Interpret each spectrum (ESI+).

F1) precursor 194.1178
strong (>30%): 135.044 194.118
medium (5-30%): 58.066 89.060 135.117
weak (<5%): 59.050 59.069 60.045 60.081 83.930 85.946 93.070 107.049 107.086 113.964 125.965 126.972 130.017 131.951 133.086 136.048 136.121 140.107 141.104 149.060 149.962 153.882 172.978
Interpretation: Ion formula probably C11H16NO2+. (p = 0.80). Observed at 4.4 min.
Ranked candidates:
- 30% (3-carboxyphenyl)methyl-trimethylazanium, C[N+](C)(C)Cc1cccc(C(=O)O)c1 as [M]+
- 17% (4-carboxyphenyl)methyl-trimethylazanium, C[N+](C)(C)Cc1ccc(C(=O)O)cc1 as [M]+
- 7% 1,3-Benzodioxolylbutanamine, CCC(N)Cc1ccc2c(c1)OCO2 as [M+H]+
- 46% not listed
Assigned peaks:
- 58.066 = C3H8N+
- 60.081 = C3H10N+
- 93.070 = C7H9+
- 107.049 = C7H7O+
- 107.086 = C8H11+
- 135.044 = C8H7O2+
- 135.117 = C10H15+
- 140.107 = C8H14NO+
- 194.118 = C11H16NO2+ (precursor)

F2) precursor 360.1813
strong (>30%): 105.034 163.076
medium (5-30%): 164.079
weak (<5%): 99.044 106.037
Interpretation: Tentatively Di(propylene glycol) dibenzoate, CC(COCC(C)OC(=O)c1ccccc1)OC(=O)c1ccccc1 (C20H22O5, [M+NH4]+). (p = 0.63). Observed at 4.4 min.
Ranked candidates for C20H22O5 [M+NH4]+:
- 63% Di(propylene glycol) dibenzoate, CC(COCC(C)OC(=O)c1ccccc1)OC(=O)c1ccccc1
- 14% 2-(2-benzoyloxypropoxy)propyl benzoate, CC(COC(=O)c1ccccc1)OCC(C)OC(=O)c1ccccc1
- 6% 2-(1-benzoyloxypropan-2-yloxy)propyl benzoate, CC(COC(=O)c1ccccc1)OC(C)COC(=O)c1ccccc1
- 4% 3-(3-benzoyloxypropoxy)propyl benzoate, O=C(OCCCOCCCOC(=O)c1ccccc1)c1ccccc1
- 13% not listed
Assigned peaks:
- 105.034 = C7H5O+
- 163.076 = C10H11O2+

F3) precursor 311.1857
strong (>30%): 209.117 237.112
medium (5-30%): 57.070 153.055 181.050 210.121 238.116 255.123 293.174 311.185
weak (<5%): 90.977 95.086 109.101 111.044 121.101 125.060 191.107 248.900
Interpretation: Ion C17H27O5+, likely [M+H]+ of C17H26O5; structure open. (p = 0.81). Observed at 4.4 min.
Assigned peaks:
- 57.070 = C4H9+
- 111.044 = C6H7O2+
- 153.055 = C8H9O3+
- 181.050 = C9H9O4+
- 209.117 = C12H17O3+
- 237.112 = C13H17O4+
- 255.123 = C13H19O5+
- 293.174 = C17H25O4+
- 311.185 = C17H27O5+ (precursor)

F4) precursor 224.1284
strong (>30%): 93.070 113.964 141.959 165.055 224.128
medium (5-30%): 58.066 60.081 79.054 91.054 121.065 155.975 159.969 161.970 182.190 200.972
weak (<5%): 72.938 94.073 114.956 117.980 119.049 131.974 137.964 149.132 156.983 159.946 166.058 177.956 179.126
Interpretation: Ion formula C12H18NO3+; adduct and structure open. (p = 1.00). Observed at 4.5 min.
Assigned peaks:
- 58.066 = C3H8N+
- 60.081 = C3H10N+
- 79.054 = C6H7+
- 91.054 = C7H7+
- 93.070 = C7H9+
- 119.049 = C8H7O+
- 121.065 = C8H9O+
- 149.132 = C11H17+
- 165.055 = C9H9O3+
- 224.128 = C12H18NO3+ (precursor)

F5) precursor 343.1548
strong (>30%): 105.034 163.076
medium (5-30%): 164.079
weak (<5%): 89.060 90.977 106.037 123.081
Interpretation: Tentatively Di(propylene glycol) dibenzoate, CC(COCC(C)OC(=O)c1ccccc1)OC(=O)c1ccccc1 (C20H22O5, [M+H]+). Class: Benzene and substituted derivatives. (p = 0.60). Observed at 4.5 min.
Ranked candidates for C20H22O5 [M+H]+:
- 60% Di(propylene glycol) dibenzoate, CC(COCC(C)OC(=O)c1ccccc1)OC(=O)c1ccccc1
- 11% 2-(2-benzoyloxypropoxy)propyl benzoate, CC(COC(=O)c1ccccc1)OCC(C)OC(=O)c1ccccc1
- 10% 3-(3-benzoyloxypropoxy)propyl benzoate, O=C(OCCCOCCCOC(=O)c1ccccc1)c1ccccc1
- 9% 2-(1-benzoyloxypropan-2-yloxy)propyl benzoate, CC(COC(=O)c1ccccc1)OC(C)COC(=O)c1ccccc1
- 10% not listed
Assigned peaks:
- 105.034 = C7H5O+
- 163.076 = C10H11O2+

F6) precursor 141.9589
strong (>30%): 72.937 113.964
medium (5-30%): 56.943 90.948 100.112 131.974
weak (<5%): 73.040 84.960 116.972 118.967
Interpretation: Reads as inorganic or metal-containing ion. (p = 0.80). Observed at 4.5 min.

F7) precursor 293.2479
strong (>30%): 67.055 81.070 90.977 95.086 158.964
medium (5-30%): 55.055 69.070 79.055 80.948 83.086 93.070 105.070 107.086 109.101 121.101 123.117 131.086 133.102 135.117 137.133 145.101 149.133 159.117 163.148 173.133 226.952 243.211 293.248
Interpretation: Ion formula C19H33O2+; adduct and structure open. (p = 1.00). Observed at 4.6 min.
Assigned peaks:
- 55.055 = C4H7+
- 67.055 = C5H7+
- 69.070 = C5H9+
- 79.055 = C6H7+
- 81.070 = C6H9+
- 83.086 = C6H11+
- 93.070 = C7H9+
- 95.086 = C7H11+
- 105.070 = C8H9+
- 107.086 = C8H11+
- 109.101 = C8H13+
- 121.101 = C9H13+
- 123.117 = C9H15+
- 131.086 = C10H11+
- 133.102 = C10H13+
- 135.117 = C10H15+
- 137.133 = C10H17+
- 145.101 = C11H13+
- 149.133 = C11H17+
- 159.117 = C12H15+
- 163.148 = C12H19+
- 243.211 = C18H27+
- 293.248 = C19H33O2+ (precursor)

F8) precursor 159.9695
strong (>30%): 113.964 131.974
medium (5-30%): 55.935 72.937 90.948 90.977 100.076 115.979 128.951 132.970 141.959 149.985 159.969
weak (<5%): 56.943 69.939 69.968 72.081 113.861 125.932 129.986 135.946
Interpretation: Reads as inorganic or metal-containing ion. (p = 0.80). Observed at 4.6 min.

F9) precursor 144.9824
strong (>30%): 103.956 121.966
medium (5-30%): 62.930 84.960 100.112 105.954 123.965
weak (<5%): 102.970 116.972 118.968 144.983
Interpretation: Reads as inorganic or metal-containing ion. (p = 0.80). Observed at 4.6 min.

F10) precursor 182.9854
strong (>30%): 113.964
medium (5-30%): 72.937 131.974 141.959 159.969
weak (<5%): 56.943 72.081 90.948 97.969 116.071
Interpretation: Reads as inorganic or metal-containing ion. (p = 0.80). Observed at 4.6 min.

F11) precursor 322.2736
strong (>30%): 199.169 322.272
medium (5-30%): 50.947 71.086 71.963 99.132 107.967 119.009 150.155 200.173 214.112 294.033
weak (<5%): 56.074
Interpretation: Small ions: 71.086 C5H11+. Candidate ion formulas, none certain: C20H36NO2+, score 0.15. Observed at 4.7 min.

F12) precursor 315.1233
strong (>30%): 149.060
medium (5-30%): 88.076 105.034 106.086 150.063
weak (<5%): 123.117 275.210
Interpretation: Likely Diethylene glycol dibenzoate, O=C(OCCOCCOC(=O)c1ccccc1)c1ccccc1 (C18H18O5, [M+H]+). (p = 0.83). Observed at 4.7 min.
Ranked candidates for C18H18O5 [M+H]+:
- 83% Diethylene glycol dibenzoate, O=C(OCCOCCOC(=O)c1ccccc1)c1ccccc1
- 17% not listed
Assigned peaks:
- 105.034 = C7H5O+ benzoyl
- 149.060 = C9H9O2+ (piece *CCOC(=O)c1ccccc1)

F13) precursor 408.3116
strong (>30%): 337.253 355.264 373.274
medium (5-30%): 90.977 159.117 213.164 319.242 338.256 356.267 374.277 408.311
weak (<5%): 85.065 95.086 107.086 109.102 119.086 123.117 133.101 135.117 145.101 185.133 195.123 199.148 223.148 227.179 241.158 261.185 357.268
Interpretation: [M+NH4]+ of C24H38O4; a weak lead is 7alpha-hydroxy-3-oxo-5beta-cholan-24-oate, CC(CCC(=O)O)C1CCC2C3C(O)CC4CC(=O)CCC4(C)C3CCC12C or something close to it. Class: Steroids and steroid derivatives. (p = 0.66). Observed at 4.8 min.
Ranked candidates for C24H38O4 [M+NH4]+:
- 30% Apocholic acid, CC(CCC(=O)O)C1CCC2=C3CCC4CC(O)CCC4(C)C3CC(O)C21C
- 12% 7alpha-hydroxy-3-oxo-5beta-cholan-24-oate, CC(CCC(=O)O)C1CCC2C3C(O)CC4CC(=O)CCC4(C)C3CCC12C
- 58% not listed
Assigned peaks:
- 107.086 = C8H11+
- 109.102 = C8H13+
- 133.101 = C10H13+
- 159.117 = C12H15+
- 199.148 = C15H19+
- 213.164 = C16H21+
- 261.185 = C17H25O2+
- 319.242 = C24H31+
- 337.253 = C24H33O+
- 355.264 = C24H35O2+
- 373.274 = C24H37O3+
- 408.311 = C24H42NO4+ (precursor)

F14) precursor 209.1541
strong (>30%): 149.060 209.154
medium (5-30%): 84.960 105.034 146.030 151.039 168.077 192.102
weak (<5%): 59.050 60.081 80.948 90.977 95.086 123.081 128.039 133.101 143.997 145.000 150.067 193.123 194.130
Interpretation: Ion formula probably C13H21O2+. This ion alone may not settle the call. Observed at 4.8 min.

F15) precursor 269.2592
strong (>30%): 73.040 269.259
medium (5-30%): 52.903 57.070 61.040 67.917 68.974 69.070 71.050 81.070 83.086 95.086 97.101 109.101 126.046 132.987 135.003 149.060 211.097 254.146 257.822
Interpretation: Ion C16H33N2O+, likely [M+H]+ of C16H32N2O; structure open. (p = 0.74). Observed at 4.8 min.
Assigned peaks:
- 57.070 = C4H9+
- 69.070 = C5H9+
- 71.050 = C4H7O+
- 73.040 = C2H5N2O+
- 81.070 = C6H9+
- 83.086 = C6H11+
- 95.086 = C7H11+
- 97.101 = C7H13+
- 109.101 = C8H13+
- 269.259 = C16H33N2O+ (precursor)

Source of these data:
Species: Mus musculus
Instrument: Q Exactive
Study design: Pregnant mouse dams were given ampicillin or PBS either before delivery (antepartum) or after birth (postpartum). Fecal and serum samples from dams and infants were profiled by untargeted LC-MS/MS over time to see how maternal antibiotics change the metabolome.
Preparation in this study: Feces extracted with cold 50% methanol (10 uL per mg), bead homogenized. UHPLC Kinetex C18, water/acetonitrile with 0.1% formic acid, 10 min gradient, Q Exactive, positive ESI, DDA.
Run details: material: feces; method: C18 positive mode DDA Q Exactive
Project: Maternal Infant Mouse Antibiotics
